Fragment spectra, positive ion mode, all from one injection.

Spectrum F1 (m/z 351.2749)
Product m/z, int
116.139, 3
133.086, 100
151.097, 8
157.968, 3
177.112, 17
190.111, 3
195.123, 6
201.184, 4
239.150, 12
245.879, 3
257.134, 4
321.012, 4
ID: Fragments: 177.112 C8H17O4+, 133.086 C6H13O3+. [M+H]+ of C18H38O6; best candidate, uncertain: 3,6,9,12,15-Pentaoxatricosan-1-ol, CCCCCCCCOCCOCCOCCOCCOCCO. Class: Organooxygen compounds. Estimated probability 0.70. Retention time: 4.8 min.
Possible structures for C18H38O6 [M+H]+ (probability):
  3,6,9,12,15-Pentaoxatricosan-1-ol, CCCCCCCCOCCOCCOCCOCCOCCO, p=70%
  none of these, p=30%

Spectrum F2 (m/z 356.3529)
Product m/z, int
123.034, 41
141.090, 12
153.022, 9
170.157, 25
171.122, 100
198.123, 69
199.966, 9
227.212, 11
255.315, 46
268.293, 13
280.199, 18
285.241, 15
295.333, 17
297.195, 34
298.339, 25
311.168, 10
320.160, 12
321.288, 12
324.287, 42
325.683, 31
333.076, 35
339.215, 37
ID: Best ion formula, uncertain: C22H46NO2+. Some main peaks are unassigned, so the spectrum may be mixed. Retention time: 4.9 min.

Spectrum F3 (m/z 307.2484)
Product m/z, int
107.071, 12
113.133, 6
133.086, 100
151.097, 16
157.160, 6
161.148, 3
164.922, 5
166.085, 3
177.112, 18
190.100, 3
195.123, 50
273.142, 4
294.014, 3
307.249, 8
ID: Assigned ions: 195.123 C8H19O5+, 177.112 C8H17O4+, 151.097 C6H15O4+, 133.086 C6H13O3+. [M+H]+ of C16H34O5, probably CCCCCCCCOCCOCCOCCOCCO. Class: Organooxygen compounds. Estimated probability 0.82. Retention time: 4.9 min.
Possible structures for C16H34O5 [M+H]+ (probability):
  CCCCCCCCOCCOCCOCCOCCO, p=82%
  none of these, p=18%

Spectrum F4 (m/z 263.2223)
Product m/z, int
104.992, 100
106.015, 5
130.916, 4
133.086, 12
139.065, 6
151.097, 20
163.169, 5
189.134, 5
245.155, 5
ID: The ion is C14H31O4+. A better scan would help confirm this. Some main peaks are unassigned, so the spectrum may be mixed. Retention time: 5.1 min.

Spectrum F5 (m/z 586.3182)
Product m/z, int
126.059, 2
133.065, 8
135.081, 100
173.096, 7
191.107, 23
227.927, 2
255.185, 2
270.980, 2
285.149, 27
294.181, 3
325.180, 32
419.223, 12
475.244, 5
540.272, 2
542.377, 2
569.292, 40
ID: Fragment formulas: 569.292 C36H41O6+, 419.223 C27H31O4+, 325.180 C21H25O3+, 285.149 C18H21O3+, 191.107 C12H15O2+, 135.081 C9H11O+. [M+NH4]+ of C36H40O6; a weak lead is CC(C)(c1ccc(O)cc1)c1ccc(OCC(O)COc2ccc(C(C)(C)c3ccc(OCC4CO4)cc3)cc2)cc1 or something close to it. Class: Benzene and substituted derivatives. Estimated probability 0.50. Retention time: 5.2 min.
Possible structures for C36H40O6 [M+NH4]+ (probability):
  CC(C)(c1ccc(O)cc1)c1ccc(OCC(O)COc2ccc(C(C)(C)c3ccc(OCC4CO4)cc3)cc2)cc1, p=39%
  CC1(C)c2ccc(cc2)OCC(O)COc2ccc(cc2)C(C)(C)c2ccc(cc2)OCC(O)COc2ccc1cc2, p=32%
  none of these, p=29%

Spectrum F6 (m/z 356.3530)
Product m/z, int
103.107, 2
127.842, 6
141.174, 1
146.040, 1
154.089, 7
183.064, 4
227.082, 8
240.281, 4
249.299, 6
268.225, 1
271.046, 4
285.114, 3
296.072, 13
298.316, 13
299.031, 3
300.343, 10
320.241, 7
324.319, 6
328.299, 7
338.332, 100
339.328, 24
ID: The ion is C22H46NO2+. Some main peaks are unassigned, so the spectrum may be mixed. Retention time: 5.3 min.

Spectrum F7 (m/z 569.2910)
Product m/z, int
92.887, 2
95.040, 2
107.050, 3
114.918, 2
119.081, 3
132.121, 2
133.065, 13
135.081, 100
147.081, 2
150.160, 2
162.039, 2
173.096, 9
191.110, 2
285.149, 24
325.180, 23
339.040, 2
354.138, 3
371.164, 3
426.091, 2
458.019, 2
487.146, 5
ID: Fragment formulas: 325.180 C21H25O3+, 285.149 C18H21O3+, 173.096 C12H13O+, 135.081 C9H11O+, 133.065 C9H9O+. [M+H]+ of C36H40O6; a weak lead is CC(C)(c1ccc(O)cc1)c1ccc(OCC(O)COc2ccc(C(C)(C)c3ccc(OCC4CO4)cc3)cc2)cc1 or something close to it. Class: Benzene and substituted derivatives. Estimated probability 0.51. Retention time: 5.3 min.
Possible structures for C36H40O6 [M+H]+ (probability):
  CC1(C)c2ccc(cc2)OCC(O)COc2ccc(cc2)C(C)(C)c2ccc(cc2)OCC(O)COc2ccc1cc2, p=30%
  CC(C)(c1ccc(O)cc1)c1ccc(OCC(O)COc2ccc(C(C)(C)c3ccc(OCC4CO4)cc3)cc2)cc1, p=25%
  none of these, p=45%

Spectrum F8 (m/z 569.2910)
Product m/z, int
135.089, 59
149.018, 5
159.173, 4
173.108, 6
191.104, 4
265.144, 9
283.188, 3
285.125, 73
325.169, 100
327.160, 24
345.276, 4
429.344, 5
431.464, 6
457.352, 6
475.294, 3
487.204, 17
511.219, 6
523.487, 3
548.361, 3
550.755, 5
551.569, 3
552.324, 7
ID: Best ion formula, uncertain: C36H41O6+. A better scan would help confirm this. Some main peaks are unassigned, so the spectrum may be mixed. Retention time: 5.3 min.

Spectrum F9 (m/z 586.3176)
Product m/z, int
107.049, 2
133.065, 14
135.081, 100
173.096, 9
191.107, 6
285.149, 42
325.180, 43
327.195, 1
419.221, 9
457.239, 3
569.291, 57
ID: Fragments: 569.291 C36H41O6+, 325.180 C21H25O3+, 285.149 C18H21O3+, 135.081 C9H11O+. [M+NH4]+ of C36H40O6; a weak lead is CC(C)(c1ccc(O)cc1)c1ccc(OCC(O)COc2ccc(C(C)(C)c3ccc(OCC4CO4)cc3)cc2)cc1 or something close to it. Class: Benzene and substituted derivatives. Estimated probability 0.50. Retention time: 5.4 min.
Possible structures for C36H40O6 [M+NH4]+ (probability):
  CC(C)(c1ccc(O)cc1)c1ccc(OCC(O)COc2ccc(C(C)(C)c3ccc(OCC4CO4)cc3)cc2)cc1, p=39%
  CC1(C)c2ccc(cc2)OCC(O)COc2ccc(cc2)C(C)(C)c2ccc(cc2)OCC(O)COc2ccc1cc2, p=32%
  none of these, p=29%

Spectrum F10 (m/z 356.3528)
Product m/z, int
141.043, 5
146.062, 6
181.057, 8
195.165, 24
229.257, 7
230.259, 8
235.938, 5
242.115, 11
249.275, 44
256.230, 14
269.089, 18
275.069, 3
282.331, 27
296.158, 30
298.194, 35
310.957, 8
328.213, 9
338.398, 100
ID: The ion is C22H46NO2+. Some main peaks are unassigned, so the spectrum may be mixed. Retention time: 5.5 min.

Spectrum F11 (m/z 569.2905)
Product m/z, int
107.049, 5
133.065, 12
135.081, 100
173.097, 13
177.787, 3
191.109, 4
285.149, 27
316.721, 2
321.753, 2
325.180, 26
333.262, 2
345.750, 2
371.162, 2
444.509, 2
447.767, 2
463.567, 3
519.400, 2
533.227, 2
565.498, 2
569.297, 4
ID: Fragments: 325.180 C21H25O3+, 285.149 C18H21O3+, 135.081 C9H11O+. [M+H]+ of C36H40O6; a weak lead is CC(C)(c1ccc(O)cc1)c1ccc(OCC(O)COc2ccc(C(C)(C)c3ccc(OCC4CO4)cc3)cc2)cc1 or something close to it. Class: Benzene and substituted derivatives. Estimated probability 0.51. Retention time: 5.5 min.
Possible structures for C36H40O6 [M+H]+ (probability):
  CC1(C)c2ccc(cc2)OCC(O)COc2ccc(cc2)C(C)(C)c2ccc(cc2)OCC(O)COc2ccc1cc2, p=30%
  CC(C)(c1ccc(O)cc1)c1ccc(OCC(O)COc2ccc(C(C)(C)c3ccc(OCC4CO4)cc3)cc2)cc1, p=25%
  none of these, p=45%

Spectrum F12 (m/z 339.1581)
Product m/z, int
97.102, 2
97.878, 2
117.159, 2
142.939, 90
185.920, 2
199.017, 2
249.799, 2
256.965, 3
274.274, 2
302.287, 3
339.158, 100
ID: Best ion formula, uncertain: C21H23O4+. May be an in-source fragment. Retention time: 5.5 min.

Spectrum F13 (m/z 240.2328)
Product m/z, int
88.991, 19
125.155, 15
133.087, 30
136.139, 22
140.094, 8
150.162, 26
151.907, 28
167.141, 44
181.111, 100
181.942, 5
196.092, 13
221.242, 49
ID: Best ion formula, uncertain: C15H30NO+. A better scan would help confirm this. Some main peaks are unassigned, so the spectrum may be mixed. Retention time: 5.6 min.

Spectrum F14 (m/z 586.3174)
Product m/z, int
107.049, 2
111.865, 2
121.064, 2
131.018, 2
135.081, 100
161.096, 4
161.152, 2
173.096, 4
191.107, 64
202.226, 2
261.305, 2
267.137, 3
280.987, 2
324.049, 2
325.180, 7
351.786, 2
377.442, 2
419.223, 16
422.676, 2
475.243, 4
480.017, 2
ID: [M+NH4]+ of C36H40O6; best candidate, uncertain: CC(C)(c1ccc(O)cc1)c1ccc(OCC(O)COc2ccc(C(C)(C)c3ccc(OCC4CO4)cc3)cc2)cc1. Class: Benzene and substituted derivatives. Estimated probability 0.57. Retention time: 5.6 min.
Possible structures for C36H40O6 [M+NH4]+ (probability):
  CC(C)(c1ccc(O)cc1)c1ccc(OCC(O)COc2ccc(C(C)(C)c3ccc(OCC4CO4)cc3)cc2)cc1, p=57%
  CC1(C)c2ccc(cc2)OCC(O)COc2ccc(cc2)C(C)(C)c2ccc(cc2)OCC(O)COc2ccc1cc2, p=12%
  none of these, p=31%

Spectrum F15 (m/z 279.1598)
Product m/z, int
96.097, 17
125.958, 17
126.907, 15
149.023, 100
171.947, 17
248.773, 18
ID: Likely formula C16H22O4 ([M+H]+, ion C16H23O4+). Class: Benzene and substituted derivatives. Estimated probability 0.87. Retention time: 6.1 min.
Possible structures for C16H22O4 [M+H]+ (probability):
  Octyl hydrogen phthalate, CCCCCCCCOC(=O)c1ccccc1C(=O)O, p=18%
  Dibutyl phthalate, CCCCOC(=O)c1ccccc1C(=O)OCCCC, p=5%
  Diisobutyl phthalate, CC(C)COC(=O)c1ccccc1C(=O)OCC(C)C, p=5%
  none of these, p=72%

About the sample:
Organism: Homo sapiens
MS platform: LTQ Orbitrap Velos
Material: cells
Strain: HEK293T
Treatment: viral protein orf10 plasmid
Time: 48 h
Title: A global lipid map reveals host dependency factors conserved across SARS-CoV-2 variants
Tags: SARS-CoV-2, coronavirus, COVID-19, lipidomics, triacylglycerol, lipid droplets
